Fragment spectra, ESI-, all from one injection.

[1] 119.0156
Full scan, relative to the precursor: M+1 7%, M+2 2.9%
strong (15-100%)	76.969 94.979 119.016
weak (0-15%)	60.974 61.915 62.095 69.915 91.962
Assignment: Likely inorganic or metal-containing ion. Elutes at 42 s.

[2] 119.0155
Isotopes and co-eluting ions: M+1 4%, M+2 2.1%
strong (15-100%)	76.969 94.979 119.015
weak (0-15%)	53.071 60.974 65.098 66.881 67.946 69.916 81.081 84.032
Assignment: Likely inorganic or metal-containing ion. Elutes at 451 s.

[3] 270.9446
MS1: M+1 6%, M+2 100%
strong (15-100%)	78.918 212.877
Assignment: Likely inorganic or metal-containing ion. Elutes at 473 s.

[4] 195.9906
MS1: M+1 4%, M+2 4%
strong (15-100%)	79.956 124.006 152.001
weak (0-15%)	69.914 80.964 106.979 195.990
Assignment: Likely formula C4H7NO6S ([M-H]-, ion C4H6NO6S-). Elutes at 652 s.

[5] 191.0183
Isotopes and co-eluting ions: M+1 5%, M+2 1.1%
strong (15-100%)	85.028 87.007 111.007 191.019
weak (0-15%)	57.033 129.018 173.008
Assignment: Best ion formula, uncertain: C6H7O7-. The call may need more than this one scan. Elutes at 893 s.

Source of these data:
Species: Mus musculus
MS platform: Thermo Q Exactive Orbitrap
Time: postnatal day 17
Dose: 0.6 ug/g body weight
Material: retina
Strain: C57BL/6J
Health: oxygen-induced retinopathy
Treatment: L-serine
Data set: Exogenous L-serine supply protects against retinopathy of prematurity in a murine model
